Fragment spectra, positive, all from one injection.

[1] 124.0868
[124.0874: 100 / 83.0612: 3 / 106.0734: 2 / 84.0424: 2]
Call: Ion formula C6H10N3+; adduct and structure open. This scan alone may not settle the call. Elutes at 6.9 min.

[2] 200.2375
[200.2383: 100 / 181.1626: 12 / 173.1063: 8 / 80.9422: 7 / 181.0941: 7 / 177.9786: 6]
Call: Ion formula C13H30N+; adduct and structure open. Elutes at 7.0 min.

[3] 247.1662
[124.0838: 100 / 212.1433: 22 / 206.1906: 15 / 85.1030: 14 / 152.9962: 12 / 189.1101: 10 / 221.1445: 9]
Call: Ion formula C12H19N6+; adduct and structure open. This scan alone may not settle the call. Some main peaks are unassigned, so the spectrum may be mixed. Elutes at 7.0 min.

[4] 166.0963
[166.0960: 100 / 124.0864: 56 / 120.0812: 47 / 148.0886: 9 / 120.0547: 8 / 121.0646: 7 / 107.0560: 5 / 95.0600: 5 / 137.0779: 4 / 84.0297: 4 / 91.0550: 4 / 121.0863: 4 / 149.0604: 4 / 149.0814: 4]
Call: Neutral losses: C2H2O to 124.0864, C2H6O to 120.0547. Low-mass fragments fit 124.0864 C6H10N3+, 121.0646 C8H9O+, 120.0812 C8H10N+, 95.0600 C5H7N2+. Elutes at 7.1 min.

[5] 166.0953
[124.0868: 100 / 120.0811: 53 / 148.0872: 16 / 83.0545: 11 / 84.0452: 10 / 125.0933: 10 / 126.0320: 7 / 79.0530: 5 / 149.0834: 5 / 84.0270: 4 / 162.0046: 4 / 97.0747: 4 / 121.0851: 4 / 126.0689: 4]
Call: Low-mass fragments fit 124.0868 C6H10N3+. Elutes at 7.1 min.

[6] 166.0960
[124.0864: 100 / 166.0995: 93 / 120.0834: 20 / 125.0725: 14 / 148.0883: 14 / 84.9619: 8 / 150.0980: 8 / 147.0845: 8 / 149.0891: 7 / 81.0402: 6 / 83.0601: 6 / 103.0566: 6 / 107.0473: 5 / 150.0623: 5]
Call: Low-mass fragments fit 124.0864 C6H10N3+, 83.0601 C4H7N2+. Elutes at 7.1 min.

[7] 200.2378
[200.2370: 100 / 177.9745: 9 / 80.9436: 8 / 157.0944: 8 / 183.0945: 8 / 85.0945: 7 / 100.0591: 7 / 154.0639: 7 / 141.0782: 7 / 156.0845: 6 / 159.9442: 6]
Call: Tentative composition C13H30N+. Elutes at 7.5 min.

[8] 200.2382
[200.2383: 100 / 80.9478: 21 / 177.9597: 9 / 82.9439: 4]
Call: Tentative composition C13H30N+. Elutes at 7.5 min.

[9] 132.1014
[86.0956: 100 C5H12N+ (loss of CH2O2) / 132.1008: 49 C6H14NO2+ (precursor) / 109.0179: 13 / 98.0060: 11 / 121.0216: 11 / 87.0976: 9 / 115.9624: 9]
Call: C6H14NO2+; most likely C6H13NO2 as [M+H]+. No structure assigned. This scan alone may not settle the call. Elutes at 7.5 min.
Ranked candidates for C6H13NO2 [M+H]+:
Leucine, CC(C)CC(N)C(=O)O 41%
Isoleucine, CCC(C)C(N)C(=O)O 3%
not listed 56%

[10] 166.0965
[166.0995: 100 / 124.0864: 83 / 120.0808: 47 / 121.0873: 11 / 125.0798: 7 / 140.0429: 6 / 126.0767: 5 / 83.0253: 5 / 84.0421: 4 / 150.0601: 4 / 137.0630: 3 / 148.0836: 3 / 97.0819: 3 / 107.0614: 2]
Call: Neutral losses: C2H2O to 124.0864. Low-mass fragments fit 124.0864 C6H10N3+, 120.0808 C8H10N+. Elutes at 7.6 min.

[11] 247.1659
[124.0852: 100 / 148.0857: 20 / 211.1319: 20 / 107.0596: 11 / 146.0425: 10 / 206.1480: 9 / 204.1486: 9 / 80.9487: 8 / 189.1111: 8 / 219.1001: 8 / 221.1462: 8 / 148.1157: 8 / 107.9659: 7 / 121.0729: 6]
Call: Tentative composition C11H23N2O4+. Elutes at 7.6 min.

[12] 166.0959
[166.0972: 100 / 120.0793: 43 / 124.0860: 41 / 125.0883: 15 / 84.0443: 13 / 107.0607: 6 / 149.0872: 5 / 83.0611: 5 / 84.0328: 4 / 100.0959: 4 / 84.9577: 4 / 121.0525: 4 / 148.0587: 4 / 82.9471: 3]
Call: Neutral losses: C2H2O to 124.0860. Low-mass fragments fit 107.0607 C6H7N2+, 84.0443 C4H6NO+, 83.0611 C4H7N2+. Elutes at 7.6 min.

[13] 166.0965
[166.0977: 100 C8H12N3O+ (precursor) / 124.0871: 69 C6H10N3+ (loss of C2H2O) / 120.0809: 57 / 84.0422: 10 / 107.0611: 8 C6H7N2+ (loss of C2H5NO) / 121.0857: 7 / 125.0745: 7 / 126.0779: 4 / 109.0547: 4 / 119.0717: 4 / 84.0737: 4 / 150.0779: 4 / 103.0451: 3 / 148.0784: 3]
Call: C8H12N3O+; most likely C8H11N3O as [M+H]+. No structure assigned. Elutes at 7.6 min.

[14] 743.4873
[195.0029: 100 C3H9NaO6P+ / 743.4839: 83 C38H73NaO10P+ (precursor) / 603.5349: 15 C37H72NaO4+ / 604.5576: 8 / 550.4868: 8 / 740.5163: 6 / 549.4951: 5 / 97.1010: 5 C7H13+ / 313.2731: 5 C19H37O3+ / 551.4893: 5 / 552.4988: 5 / 83.0871: 4 / 182.9797: 4 / 549.4642: 4]
Call: C38H73NaO10P+; most likely C38H73O10P as [M+Na]+. No structure assigned. Class: Glycerophospholipids. This scan alone may not settle the call. Elutes at 7.7 min.

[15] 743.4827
[743.4844: 100 C38H73NaO10P+ (precursor) / 195.0024: 86 C3H9NaO6P+ / 603.5402: 16 / 604.5549: 12 / 550.5008: 11 / 549.4853: 8 / 571.4684: 7 C35H64NaO4+ / 149.1377: 5 / 577.5253: 5 / 95.0821: 5 / 137.1308: 5 / 551.4853: 5 / 97.1008: 5 C7H13+ / 415.2210: 4 C19H37NaO6P+]
Call: C38H73NaO10P+; most likely C38H73O10P as [M+Na]+. No structure assigned. Elutes at 7.7 min.

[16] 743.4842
[743.4868: 100 C38H73NaO10P+ (precursor) / 195.0020: 76 C3H9NaO6P+ / 603.5364: 15 / 577.5180: 12 / 81.0702: 8 C6H9+ / 604.5339: 8 / 549.4824: 7 / 605.5492: 5 / 740.5034: 4 / 550.4882: 4 / 551.4948: 4 / 93.0740: 3 / 115.0275: 3 / 492.2472: 3]
Call: C38H73NaO10P+; most likely C38H73O10P as [M+Na]+. No structure assigned. Class: Glycerophospholipids. Elutes at 7.7 min.

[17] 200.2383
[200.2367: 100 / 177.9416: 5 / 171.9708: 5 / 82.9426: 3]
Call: Tentative composition C13H30N+. This scan alone may not settle the call. Elutes at 8.0 min.

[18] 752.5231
[752.5192: 100 C40H76NNaO8P+ (precursor) / 577.5125: 41 / 164.0103: 27 / 578.5218: 21 / 749.4915: 20 / 120.9662: 15 / 97.1007: 13 C7H13+ / 576.5017: 13 / 579.5249: 11 / 95.0865: 10 / 123.1152: 9 / 748.4985: 9 / 591.5372: 8 C38H71O4+ / 449.2031: 8]
Call: Tentative composition C40H76NNaO8P+. Elutes at 8.1 min.

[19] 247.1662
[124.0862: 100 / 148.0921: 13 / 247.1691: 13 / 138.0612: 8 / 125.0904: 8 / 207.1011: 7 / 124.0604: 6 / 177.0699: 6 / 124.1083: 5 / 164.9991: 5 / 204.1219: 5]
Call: Tentative composition C11H23N2O4+. Some main peaks are unassigned, so the spectrum may be mixed. Elutes at 8.1 min.

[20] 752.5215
[752.5208: 100 C40H76NNaO8P+ (precursor) / 164.0074: 59 C2H8NNaO4P+ / 577.5107: 37 / 578.5234: 27 / 117.0904: 26 C6H13O2+ / 120.9654: 25 / 749.4929: 14 / 709.4800: 13 C38H71NaO8P+ (loss of C2H5N) / 589.5187: 13 / 576.5139: 12 / 710.4868: 10 / 611.5022: 10 / 617.5524: 9 / 182.0185: 9 C2H10NNaO5P+]
Call: Tentative composition C40H76NNaO8P+. Elutes at 8.1 min.

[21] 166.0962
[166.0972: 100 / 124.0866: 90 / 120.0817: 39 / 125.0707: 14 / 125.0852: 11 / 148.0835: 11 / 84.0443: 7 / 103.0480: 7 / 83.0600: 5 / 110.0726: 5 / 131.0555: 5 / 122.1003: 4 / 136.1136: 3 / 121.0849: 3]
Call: Low-mass fragments fit 125.0707 C6H9N2O+, 124.0866 C6H10N3+, 84.0443 C4H6NO+, 83.0600 C4H7N2+. Elutes at 8.1 min.

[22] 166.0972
[124.0873: 100 C6H10N3+ (loss of C2H2O) / 166.0985: 86 C8H12N3O+ (precursor) / 120.0799: 37 / 148.0876: 10 C8H10N3+ (loss of H2O) / 125.0700: 8 C6H9N2O+ (loss of C2H3N) / 125.0897: 7 / 149.0611: 7 / 84.0461: 5 / 82.0278: 4 C4H4NO+ (loss of C4H8N2) / 121.0824: 4 / 84.9637: 3 / 146.9953: 3 / 150.0673: 3 / 103.0541: 3]
Call: C8H12N3O+; most likely C8H11N3O as [M+H]+. No structure assigned. This scan alone may not settle the call. Elutes at 8.2 min.

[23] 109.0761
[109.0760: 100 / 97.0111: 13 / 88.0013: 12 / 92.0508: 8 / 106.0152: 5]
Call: Tentative composition C6H9N2+. This scan alone may not settle the call. Elutes at 8.2 min.

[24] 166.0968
[124.0860: 100 C6H10N3+ (loss of C2H2O) / 166.0969: 76 C8H12N3O+ (precursor) / 120.0806: 29 / 107.0614: 14 / 148.0863: 12 C8H10N3+ (loss of H2O) / 125.0857: 9 / 81.0441: 7 C4H5N2+ (loss of C4H7NO) / 83.0405: 5 / 149.1113: 5 / 137.0628: 4 / 112.0899: 4 / 85.0439: 4 / 79.0543: 4 / 83.0616: 4]
Call: Tentative composition C8H12N3O+. This scan alone may not settle the call. Elutes at 8.2 min.

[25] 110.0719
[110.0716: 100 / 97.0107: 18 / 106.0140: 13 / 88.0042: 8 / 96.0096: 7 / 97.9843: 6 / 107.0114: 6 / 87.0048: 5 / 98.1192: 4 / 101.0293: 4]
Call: Ion formula C5H8N3+; adduct and structure open. This scan alone may not settle the call. Elutes at 8.2 min.

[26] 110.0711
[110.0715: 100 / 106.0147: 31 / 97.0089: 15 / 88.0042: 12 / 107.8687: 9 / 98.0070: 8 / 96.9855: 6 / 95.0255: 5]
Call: Ion formula C5H8N3+; adduct and structure open. This scan alone may not settle the call. Elutes at 8.3 min.

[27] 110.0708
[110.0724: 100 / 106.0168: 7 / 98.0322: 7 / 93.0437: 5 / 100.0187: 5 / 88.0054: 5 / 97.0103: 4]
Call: Tentative composition C5H8N3+. This scan alone may not settle the call. Elutes at 8.4 min.

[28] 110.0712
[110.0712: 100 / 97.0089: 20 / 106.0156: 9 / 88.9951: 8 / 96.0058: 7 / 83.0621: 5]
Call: Ion formula C5H8N3+; adduct and structure open. This scan alone may not settle the call. Elutes at 8.4 min.

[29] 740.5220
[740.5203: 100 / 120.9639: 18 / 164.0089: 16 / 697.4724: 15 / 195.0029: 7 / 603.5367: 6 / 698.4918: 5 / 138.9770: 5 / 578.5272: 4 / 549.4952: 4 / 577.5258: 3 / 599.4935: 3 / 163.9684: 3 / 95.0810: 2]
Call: Tentative composition C39H76NNaO8P+. Elutes at 8.4 min.

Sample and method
Sample origin: Escherichia coli
MS platform: maXis 4G
Preparation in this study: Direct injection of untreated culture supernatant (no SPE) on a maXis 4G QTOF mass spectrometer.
Method: direct injection, maXis 4G
Material: culture supernatant
Setting: American Gut bloom isolates
Extract: untreated, no SPE
Study: AMG Bloom Attack untreated supernatant
